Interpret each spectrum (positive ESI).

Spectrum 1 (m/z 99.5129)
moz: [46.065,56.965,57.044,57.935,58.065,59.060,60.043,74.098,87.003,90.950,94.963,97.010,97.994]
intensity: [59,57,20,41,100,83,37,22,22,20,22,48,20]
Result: No confident formula. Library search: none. Elutes at 9.5 min.

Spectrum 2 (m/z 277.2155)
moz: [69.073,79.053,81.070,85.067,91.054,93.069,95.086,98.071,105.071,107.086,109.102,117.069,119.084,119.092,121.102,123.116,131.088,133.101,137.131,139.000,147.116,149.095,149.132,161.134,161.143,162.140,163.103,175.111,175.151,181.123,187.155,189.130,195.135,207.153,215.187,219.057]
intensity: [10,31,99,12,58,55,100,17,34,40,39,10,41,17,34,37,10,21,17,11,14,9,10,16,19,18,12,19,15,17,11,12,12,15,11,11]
ion: [null,"C6H7+","C6H9+",null,"C7H7+",null,"C7H11+",null,"C8H9+","C8H11+","C8H13+","C9H9+",null,null,"C9H13+",null,null,"C10H13+",null,null,null,null,null,"C12H17+",null,"C12H18+•",null,null,null,"C11H17O2+ (C7H12 lost)",null,null,null,null,null,null]
Result: The ion is C18H29O2+. This scan alone may not settle the call. (p = 0.98). Elutes at 9.5 min.

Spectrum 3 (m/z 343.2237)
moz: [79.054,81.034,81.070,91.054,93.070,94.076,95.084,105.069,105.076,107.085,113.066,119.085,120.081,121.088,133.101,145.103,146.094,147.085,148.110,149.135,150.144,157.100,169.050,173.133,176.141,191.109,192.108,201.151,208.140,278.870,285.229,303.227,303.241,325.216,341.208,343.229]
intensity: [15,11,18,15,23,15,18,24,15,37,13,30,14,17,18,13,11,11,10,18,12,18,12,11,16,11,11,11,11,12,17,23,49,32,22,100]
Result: Low-mass fragments fit 173.133 C13H17+, 133.101 C10H13+, 120.081 C8H10N+, 119.085 C9H11+, 107.085 C8H11+, 93.070 C7H9+, 91.054 C7H7+, 81.070 C6H9+, 79.054 C6H7+. No confident formula. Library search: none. Elutes at 9.7 min.

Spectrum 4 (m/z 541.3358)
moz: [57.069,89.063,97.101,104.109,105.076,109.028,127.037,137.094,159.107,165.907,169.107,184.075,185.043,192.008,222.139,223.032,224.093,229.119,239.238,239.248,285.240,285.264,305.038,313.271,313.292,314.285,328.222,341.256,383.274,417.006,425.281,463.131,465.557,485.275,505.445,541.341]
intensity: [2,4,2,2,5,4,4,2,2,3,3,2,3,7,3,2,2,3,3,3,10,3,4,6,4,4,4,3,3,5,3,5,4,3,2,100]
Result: Precursor loses C4H8 to 485.275. Low-mass fragments fit 97.101 C7H13+. No confident formula. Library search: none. Elutes at 9.9 min.

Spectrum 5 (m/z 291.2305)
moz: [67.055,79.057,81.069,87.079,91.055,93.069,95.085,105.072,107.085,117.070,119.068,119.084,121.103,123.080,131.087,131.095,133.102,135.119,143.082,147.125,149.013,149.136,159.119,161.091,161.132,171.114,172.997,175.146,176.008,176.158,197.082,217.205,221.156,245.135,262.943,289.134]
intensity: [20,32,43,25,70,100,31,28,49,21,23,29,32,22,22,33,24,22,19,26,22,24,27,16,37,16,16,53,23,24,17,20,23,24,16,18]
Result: The ion is C19H31O2+. Much of the strong signal is not assigned to this ion. Elutes at 10.1 min.

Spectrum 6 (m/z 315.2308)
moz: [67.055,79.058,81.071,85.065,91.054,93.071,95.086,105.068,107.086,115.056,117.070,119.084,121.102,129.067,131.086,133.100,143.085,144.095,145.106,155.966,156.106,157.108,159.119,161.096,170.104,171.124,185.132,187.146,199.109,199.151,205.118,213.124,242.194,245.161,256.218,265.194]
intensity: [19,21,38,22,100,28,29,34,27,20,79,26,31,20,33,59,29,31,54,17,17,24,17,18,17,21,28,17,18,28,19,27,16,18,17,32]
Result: Low-mass fragments fit 131.086 C10H11+, 117.070 C9H9+, 107.086 C8H11+, 95.086 C7H11+, 91.054 C7H7+, 85.065 C5H9O+, 67.055 C5H7+. No confident formula. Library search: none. Elutes at 10.1 min.

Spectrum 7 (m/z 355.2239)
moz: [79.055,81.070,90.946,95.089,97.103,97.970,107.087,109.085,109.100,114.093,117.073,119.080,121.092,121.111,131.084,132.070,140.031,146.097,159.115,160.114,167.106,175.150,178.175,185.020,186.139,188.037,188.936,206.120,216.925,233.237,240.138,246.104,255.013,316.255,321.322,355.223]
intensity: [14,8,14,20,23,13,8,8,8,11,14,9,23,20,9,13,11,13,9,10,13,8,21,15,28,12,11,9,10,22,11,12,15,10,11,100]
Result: Ion formula probably C21H32NaO3+. Elutes at 10.1 min.

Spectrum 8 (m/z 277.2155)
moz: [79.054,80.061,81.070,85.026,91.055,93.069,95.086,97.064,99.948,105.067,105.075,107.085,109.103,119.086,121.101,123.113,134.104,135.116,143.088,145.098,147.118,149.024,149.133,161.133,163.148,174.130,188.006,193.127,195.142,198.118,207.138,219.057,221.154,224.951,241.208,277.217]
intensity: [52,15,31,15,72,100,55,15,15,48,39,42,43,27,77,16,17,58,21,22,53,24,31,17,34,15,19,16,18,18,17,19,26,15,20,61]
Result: The ion is C18H29O2+. Elutes at 10.2 min.

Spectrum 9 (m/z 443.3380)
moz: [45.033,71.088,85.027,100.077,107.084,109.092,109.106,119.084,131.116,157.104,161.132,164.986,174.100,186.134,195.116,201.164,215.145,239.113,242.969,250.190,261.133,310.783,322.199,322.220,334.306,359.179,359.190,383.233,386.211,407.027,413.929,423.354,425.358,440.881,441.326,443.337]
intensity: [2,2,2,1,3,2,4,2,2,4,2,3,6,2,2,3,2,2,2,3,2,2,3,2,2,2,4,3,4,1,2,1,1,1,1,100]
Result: Low-mass fragments fit 161.132 C12H17+, 45.033 C2H5O+. No confident formula. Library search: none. Elutes at 10.3 min.

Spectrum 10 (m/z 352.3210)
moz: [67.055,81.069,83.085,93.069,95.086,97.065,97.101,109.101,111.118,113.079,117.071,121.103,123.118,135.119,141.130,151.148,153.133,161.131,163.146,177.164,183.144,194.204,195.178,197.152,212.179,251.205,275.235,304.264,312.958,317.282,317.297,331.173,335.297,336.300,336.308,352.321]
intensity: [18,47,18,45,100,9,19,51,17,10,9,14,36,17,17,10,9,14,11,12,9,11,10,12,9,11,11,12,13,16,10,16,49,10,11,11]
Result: The ion is C22H42NO2+. This scan alone may not settle the call. Elutes at 10.5 min.

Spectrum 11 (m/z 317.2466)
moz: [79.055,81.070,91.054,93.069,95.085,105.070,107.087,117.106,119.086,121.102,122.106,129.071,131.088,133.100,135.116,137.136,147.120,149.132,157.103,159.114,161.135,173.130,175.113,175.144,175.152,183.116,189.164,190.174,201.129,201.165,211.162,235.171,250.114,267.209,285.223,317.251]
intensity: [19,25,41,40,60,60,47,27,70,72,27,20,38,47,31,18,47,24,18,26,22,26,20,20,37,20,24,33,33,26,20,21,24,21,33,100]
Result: Low-mass fragments fit 129.071 C10H9+, 121.102 C9H13+, 119.086 C9H11+, 105.070 C8H9+, 91.054 C7H7+, 81.070 C6H9+, 79.055 C6H7+. No confident formula. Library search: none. Elutes at 11.1 min.

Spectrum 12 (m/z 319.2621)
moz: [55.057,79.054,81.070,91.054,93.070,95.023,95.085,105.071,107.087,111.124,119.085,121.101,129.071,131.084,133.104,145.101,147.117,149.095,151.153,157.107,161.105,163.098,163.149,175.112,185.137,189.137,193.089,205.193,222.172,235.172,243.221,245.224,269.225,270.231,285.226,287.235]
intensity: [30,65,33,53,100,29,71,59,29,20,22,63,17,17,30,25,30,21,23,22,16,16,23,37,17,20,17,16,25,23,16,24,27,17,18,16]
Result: The ion is C21H35O2+. Elutes at 11.3 min.

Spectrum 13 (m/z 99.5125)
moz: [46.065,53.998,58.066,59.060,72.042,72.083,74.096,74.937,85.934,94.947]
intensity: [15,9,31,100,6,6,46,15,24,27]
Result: No confident formula. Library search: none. Elutes at 11.3 min.

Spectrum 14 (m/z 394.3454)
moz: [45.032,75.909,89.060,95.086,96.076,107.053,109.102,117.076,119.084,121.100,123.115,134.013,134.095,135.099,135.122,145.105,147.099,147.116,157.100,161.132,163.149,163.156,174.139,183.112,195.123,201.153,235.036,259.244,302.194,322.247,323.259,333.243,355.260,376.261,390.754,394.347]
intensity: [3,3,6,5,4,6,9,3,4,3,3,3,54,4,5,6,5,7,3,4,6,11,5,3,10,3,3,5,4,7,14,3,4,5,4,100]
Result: Ion formula probably C28H44N+. Elutes at 12.1 min.

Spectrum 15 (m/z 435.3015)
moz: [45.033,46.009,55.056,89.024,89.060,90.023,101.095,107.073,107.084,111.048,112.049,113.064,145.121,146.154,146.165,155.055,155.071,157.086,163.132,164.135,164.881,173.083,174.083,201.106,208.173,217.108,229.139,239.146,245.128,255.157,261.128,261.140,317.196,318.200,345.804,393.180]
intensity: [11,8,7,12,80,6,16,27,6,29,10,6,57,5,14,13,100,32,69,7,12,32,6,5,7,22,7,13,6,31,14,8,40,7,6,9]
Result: Low-mass fragments fit 157.086 C8H13O3+, 155.071 C8H11O3+, 146.165 C7H20N3+, 146.154 C8H20NO+, 89.060 C4H9O2+, 89.024 C3H5O3+, 45.033 C2H5O+. No confident formula. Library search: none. Elutes at 12.3 min.

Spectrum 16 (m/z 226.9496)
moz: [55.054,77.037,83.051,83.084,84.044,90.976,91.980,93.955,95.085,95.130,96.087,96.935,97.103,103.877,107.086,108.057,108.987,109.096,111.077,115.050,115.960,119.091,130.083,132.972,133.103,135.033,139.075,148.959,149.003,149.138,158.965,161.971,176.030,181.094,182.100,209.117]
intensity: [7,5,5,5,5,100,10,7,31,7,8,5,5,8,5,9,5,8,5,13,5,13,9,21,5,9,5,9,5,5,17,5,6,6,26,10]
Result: No confident formula. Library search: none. Elutes at 13.2 min.

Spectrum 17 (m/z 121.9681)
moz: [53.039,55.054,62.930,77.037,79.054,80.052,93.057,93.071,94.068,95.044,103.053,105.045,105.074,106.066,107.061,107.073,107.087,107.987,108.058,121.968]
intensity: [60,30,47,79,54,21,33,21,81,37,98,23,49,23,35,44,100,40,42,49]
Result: No confident formula. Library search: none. Elutes at 13.5 min.

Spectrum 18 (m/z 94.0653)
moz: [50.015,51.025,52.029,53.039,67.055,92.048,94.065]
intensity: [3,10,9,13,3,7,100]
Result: Ion formula probably C6H8N+. This scan alone may not settle the call. Elutes at 14.9 min.

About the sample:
Source: Dictyotales
Acquired on: UHPLC-ESI-MS qTof
Preparation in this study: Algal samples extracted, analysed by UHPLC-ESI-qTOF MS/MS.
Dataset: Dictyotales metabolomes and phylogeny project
